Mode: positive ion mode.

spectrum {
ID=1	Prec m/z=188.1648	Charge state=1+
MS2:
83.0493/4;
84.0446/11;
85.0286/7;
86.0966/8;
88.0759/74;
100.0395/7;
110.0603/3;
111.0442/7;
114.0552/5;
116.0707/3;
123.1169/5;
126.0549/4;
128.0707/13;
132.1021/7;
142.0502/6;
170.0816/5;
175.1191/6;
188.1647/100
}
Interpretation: Ion C10H22NO2+, likely [M+H]+ of C10H21NO2; structure open. It comes off at 69 s.
Peak assignments: m/z 83.0493 C5H7O+; m/z 84.0446 C4H6NO+; m/z 85.0286 C4H5O2+; m/z 86.0966 C5H12N+; m/z 88.0759 C4H10NO+; m/z 116.0707 C5H10NO2+ loss of C5H12; m/z 123.1169 C9H15+ loss of CH7NO2; m/z 132.1021 C6H14NO2+ loss of C4H8; m/z 188.1647 precursor

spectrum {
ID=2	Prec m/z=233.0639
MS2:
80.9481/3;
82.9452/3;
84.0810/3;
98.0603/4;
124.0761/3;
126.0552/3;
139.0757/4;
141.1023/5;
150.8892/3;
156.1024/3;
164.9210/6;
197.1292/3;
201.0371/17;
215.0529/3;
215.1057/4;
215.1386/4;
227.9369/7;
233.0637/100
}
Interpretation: Losses from the precursor: H2O to 215.0529, CH4O to 201.0371. Fragments with one fitting formula: 126.0552 C6H8NO2+, 98.0603 C5H8NO+. No formula scored well. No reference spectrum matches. It comes off at 52 s.

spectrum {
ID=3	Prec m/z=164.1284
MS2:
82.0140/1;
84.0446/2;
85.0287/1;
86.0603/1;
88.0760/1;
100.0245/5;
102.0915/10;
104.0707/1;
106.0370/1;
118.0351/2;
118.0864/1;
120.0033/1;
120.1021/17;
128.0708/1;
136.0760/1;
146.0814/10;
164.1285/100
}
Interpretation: Tentatively tris(2-hydroxyethyl)-methylazanium, C[N+](CCO)(CCO)CCO (C7H18NO3, [M]+). It comes off at 50 s.
Ranked candidates for C7H18NO3 [M]+: tris(2-hydroxyethyl)-methylazanium, C[N+](CCO)(CCO)CCO, p=0.68; not listed, p=0.32
Peak assignments: m/z 84.0446 C4H6NO+ loss of C3H12O2; m/z 85.0287 C4H5O2+ loss of C3H13NO; m/z 86.0603 C4H8NO+ loss of C3H10O2; m/z 88.0760 C4H10NO+ loss of C3H8O2; m/z 102.0915 C5H12NO+ loss of C2H6O2; m/z 104.0707 C4H10NO2+ loss of C3H8O; m/z 118.0864 C5H12NO2+ loss of C2H6O; m/z 120.1021 C5H14NO2+ loss of C2H4O; m/z 164.1285 precursor

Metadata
Source given for the study: environmental samples
Mass spectrometer: Q Exactive
Run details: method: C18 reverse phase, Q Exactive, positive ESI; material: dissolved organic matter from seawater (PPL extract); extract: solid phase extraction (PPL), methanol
Title: Lab ETNP 2017 and 2018
